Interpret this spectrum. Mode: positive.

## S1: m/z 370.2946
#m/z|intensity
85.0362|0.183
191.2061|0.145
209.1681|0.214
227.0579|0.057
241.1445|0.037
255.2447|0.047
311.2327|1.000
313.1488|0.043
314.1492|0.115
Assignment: Best ion formula, uncertain: C21H40NO4+. A better scan would help confirm this. Much of the strong signal is not assigned to this ion. Elutes at 303 s.

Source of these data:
Organism: Homo sapiens
Acquired on: LTQ Velos ETD
Study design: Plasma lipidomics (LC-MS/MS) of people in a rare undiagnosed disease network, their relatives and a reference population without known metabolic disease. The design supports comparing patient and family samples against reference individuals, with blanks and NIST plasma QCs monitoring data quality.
Material: blood plasma
Method: LC-MS/MS lipidomics positive mode
Clinical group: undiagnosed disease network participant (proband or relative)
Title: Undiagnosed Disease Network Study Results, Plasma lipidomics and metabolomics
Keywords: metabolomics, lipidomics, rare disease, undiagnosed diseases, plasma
